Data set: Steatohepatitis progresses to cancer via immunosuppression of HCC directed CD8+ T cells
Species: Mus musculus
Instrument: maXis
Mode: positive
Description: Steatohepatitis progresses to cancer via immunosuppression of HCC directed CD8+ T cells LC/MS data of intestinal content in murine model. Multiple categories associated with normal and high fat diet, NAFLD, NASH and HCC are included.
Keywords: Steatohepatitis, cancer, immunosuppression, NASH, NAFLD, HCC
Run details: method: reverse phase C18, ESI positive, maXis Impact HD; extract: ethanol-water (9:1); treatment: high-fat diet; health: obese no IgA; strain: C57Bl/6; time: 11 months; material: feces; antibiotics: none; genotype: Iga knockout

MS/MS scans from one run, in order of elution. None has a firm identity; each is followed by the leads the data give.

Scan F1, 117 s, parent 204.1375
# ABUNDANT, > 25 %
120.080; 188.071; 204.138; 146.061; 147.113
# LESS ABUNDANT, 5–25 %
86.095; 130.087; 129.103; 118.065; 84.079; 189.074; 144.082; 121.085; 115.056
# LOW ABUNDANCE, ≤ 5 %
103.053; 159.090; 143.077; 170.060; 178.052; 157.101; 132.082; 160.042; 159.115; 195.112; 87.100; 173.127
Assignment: Low-mass fragments fit 120.080 C8H10N+, 118.065 C8H8N+. Possible markers: 120.080 (phenylalanine immonium).

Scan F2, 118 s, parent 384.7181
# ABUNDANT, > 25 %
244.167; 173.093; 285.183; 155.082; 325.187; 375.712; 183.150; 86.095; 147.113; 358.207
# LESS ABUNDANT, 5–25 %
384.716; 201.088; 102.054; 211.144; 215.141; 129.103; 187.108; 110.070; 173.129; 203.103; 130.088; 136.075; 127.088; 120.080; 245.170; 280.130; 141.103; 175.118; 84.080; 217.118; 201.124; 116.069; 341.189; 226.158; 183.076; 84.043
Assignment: Low-mass fragments fit 147.113 C6H15N2O2+, 141.103 C7H13N2O+, 129.103 C6H13N2O+, 120.080 C8H10N+, 84.080 C5H10N+.

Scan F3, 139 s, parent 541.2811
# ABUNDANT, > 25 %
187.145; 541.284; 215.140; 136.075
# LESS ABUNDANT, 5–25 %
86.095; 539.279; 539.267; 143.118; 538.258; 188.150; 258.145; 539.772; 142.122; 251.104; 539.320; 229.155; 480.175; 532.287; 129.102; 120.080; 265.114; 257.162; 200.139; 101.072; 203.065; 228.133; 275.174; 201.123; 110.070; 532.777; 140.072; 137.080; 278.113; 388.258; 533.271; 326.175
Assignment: Low-mass fragments fit 143.118 C7H15N2O+, 129.102 C6H13N2O+, 101.072 C4H9N2O+.

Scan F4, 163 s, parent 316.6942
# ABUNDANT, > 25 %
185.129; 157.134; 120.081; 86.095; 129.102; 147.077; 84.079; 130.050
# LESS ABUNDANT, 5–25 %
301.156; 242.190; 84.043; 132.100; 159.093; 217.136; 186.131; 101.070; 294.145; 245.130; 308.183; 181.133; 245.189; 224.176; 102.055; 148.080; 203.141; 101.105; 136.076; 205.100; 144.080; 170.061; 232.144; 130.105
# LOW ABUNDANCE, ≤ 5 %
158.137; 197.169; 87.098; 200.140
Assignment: Low-mass fragments fit 102.055 C4H8NO2+.

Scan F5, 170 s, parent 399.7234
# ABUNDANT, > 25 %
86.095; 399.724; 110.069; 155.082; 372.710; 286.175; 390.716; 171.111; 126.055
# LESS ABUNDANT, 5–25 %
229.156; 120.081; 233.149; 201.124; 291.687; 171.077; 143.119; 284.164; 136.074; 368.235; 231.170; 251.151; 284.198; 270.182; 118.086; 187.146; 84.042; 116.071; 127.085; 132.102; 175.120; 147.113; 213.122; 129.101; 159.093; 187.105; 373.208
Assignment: Neutral losses: HCN to 372.710. Low-mass fragments fit 155.082 C7H11N2O2+, 143.119 C7H15N2O+, 126.055 C6H8NO2+, 120.081 C8H10N+, 118.086 C5H12NO2+, 116.071 C5H10NO2+. Possible markers: 120.081 (phenylalanine immonium).

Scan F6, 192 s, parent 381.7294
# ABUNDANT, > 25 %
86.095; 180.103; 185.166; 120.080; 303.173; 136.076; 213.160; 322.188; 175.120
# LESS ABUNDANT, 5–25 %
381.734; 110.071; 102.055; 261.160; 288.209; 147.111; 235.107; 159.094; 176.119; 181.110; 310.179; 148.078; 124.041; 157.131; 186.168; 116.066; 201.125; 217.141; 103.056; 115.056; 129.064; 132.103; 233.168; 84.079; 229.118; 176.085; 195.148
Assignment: Low-mass fragments fit 136.076 C8H10NO+, 120.080 C8H10N+, 110.071 C5H8N3+, 102.055 C4H8NO2+. Possible markers: 136.076 (tyrosine immonium), 120.080 (phenylalanine immonium), 110.071 (histidine immonium).

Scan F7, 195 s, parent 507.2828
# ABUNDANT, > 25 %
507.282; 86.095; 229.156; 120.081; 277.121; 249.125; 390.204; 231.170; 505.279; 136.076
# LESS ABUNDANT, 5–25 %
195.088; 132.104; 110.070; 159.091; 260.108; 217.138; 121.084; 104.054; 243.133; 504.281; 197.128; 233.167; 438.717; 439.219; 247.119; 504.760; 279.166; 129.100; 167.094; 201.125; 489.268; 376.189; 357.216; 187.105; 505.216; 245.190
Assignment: Tentative composition C25H39N4O7+.
Assigned peaks: 120.081 = C8H10N+; 136.076 = C8H10NO+; 159.091 = C10H11N2+; 167.094 = C9H13NO2+•; 195.088 = C8H11N4O2+; 197.128 = C10H17N2O2+; 229.156 = C11H21N2O3+; 231.170 = C11H23N2O3+; 243.133 = C11H19N2O4+; 245.190 = C17H25O+; 247.119 = C12H15N4O2+; 249.125 = C13H17N2O3+; 260.108 = C18H14NO+; 279.166 = C10H23N4O5+; 357.216 = C21H29N2O3+; 439.219 = C20H31N4O7+ (C5H8 lost); 489.268 = C25H37N4O6+ (H2O lost); 507.282 = precursor

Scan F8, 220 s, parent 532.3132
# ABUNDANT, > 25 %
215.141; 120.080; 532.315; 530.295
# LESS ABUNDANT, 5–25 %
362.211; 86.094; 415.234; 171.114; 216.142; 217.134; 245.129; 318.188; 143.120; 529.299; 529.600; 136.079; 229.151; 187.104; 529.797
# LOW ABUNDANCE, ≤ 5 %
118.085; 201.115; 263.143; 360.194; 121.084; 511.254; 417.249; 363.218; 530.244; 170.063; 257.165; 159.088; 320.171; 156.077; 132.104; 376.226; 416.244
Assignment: Tentative composition C27H42N5O6+. This scan alone may not settle the call.
Assigned peaks: 120.080 = C8H10N+; 215.141 = C13H17N3+•; 217.134 = C13H17N2O+; 245.129 = C14H17N2O2+; 263.143 = C19H19O+; 360.194 = C24H26NO2+; 362.211 = C24H28NO2+; 363.218 = C21H31O5+; 415.234 = C22H31N4O4+; 417.249 = C22H33N4O4+; 532.315 = precursor

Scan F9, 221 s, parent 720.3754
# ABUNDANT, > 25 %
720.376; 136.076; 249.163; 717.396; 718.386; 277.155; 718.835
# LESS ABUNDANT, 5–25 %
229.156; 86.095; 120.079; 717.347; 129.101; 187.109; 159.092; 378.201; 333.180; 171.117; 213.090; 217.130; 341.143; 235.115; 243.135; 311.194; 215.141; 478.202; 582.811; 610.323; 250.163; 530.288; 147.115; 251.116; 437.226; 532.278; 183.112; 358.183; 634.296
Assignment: Low-mass fragments fit 171.117 C13H15+, 159.092 C10H11N2+, 136.076 C8H10NO+. Possible markers: 159.092 (tryptophan immonium), 136.076 (tyrosine immonium).

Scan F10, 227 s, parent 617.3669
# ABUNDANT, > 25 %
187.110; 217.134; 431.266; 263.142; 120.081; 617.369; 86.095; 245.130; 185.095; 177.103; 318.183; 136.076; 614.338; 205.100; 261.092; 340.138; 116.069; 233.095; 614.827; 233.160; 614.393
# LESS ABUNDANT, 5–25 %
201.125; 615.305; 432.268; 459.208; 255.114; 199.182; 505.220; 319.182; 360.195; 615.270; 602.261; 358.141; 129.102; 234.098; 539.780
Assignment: Likely formula C31H48N6O7 ([M+H]+, ion C31H49N6O7+). Class: Polypeptides. This scan alone may not settle the call.
Assigned peaks: 120.081 = C8H10N+; 129.102 = C6H13N2O+; 136.076 = C8H10NO+; 177.103 = C10H13N2O+; 185.095 = C11H11N3+•; 187.110 = C11H13N3+•; 201.125 = C12H15N3+•; 217.134 = C13H17N2O+; 233.095 = C17H13O+; 233.160 = C9H21N4O3+; 245.130 = C14H17N2O2+; 255.114 = C15H15N2O2+; 261.092 = C18H13O2+; 263.142 = C19H19O+; 319.182 = C21H23N2O+; 340.138 = C16H22NO7+; 358.141 = C18H20N3O5+; 431.266 = C23H35N4O4+; 617.369 = precursor

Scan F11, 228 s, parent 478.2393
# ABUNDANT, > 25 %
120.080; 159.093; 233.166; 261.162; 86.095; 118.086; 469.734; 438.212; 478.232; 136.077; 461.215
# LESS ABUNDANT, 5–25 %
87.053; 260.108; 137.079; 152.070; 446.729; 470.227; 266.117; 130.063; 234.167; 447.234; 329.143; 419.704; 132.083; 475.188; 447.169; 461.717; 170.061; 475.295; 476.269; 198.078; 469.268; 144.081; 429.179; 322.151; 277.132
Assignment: Low-mass fragments fit 144.081 C10H10N+, 118.086 C5H12NO2+.

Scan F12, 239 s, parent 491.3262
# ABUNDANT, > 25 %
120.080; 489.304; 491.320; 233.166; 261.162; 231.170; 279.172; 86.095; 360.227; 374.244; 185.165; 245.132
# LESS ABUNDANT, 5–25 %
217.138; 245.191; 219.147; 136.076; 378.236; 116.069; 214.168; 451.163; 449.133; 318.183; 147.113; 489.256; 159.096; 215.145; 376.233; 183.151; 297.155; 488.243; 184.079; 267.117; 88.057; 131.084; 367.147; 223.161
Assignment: Tentative composition C26H43N4O5+. This scan alone may not settle the call.
Assigned peaks: 120.080 = C8H10N+; 136.076 = C8H10NO+; 147.113 = C6H15N2O2+; 185.165 = C10H21N2O+; 231.170 = C11H23N2O3+; 233.166 = C14H21N2O+; 245.132 = C19H17+; 245.191 = C17H25O+; 267.117 = C21H15+; 279.172 = C15H23N2O3+; 297.155 = C13H21N4O4+; 360.227 = C20H30N3O3+; 374.244 = C21H32N3O3+; 491.320 = precursor

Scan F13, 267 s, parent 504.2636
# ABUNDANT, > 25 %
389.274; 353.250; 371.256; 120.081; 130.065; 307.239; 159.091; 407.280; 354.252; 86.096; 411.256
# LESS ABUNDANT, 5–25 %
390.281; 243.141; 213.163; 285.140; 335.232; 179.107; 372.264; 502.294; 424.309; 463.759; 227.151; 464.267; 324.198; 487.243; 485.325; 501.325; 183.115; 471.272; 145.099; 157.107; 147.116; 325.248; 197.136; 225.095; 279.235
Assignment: Tentative composition C24H42NO8S+.

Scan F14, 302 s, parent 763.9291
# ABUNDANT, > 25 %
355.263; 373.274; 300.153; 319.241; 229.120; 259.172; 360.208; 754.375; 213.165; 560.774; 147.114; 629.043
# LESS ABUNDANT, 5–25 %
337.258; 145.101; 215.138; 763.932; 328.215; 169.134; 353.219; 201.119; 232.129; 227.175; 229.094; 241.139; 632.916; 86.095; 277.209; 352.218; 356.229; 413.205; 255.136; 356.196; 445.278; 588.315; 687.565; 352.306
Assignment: Low-mass fragments fit 169.134 C9H17N2O+, 145.101 C11H13+.

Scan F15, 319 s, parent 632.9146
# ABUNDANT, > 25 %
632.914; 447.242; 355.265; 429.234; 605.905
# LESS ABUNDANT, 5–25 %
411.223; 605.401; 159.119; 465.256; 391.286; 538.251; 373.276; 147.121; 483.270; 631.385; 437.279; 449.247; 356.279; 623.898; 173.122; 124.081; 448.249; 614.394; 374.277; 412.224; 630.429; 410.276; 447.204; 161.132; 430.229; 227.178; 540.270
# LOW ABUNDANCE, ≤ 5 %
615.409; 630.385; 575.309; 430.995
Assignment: Low-mass fragments fit 161.132 C12H17+.

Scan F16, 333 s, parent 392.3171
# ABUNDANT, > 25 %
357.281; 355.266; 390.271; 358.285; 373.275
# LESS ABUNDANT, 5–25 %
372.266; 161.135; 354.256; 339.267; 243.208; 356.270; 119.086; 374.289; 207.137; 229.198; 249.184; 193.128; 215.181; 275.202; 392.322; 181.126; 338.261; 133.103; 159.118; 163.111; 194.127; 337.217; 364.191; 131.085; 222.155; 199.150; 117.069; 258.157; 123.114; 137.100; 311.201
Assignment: Tentative composition C24H42NO3+.
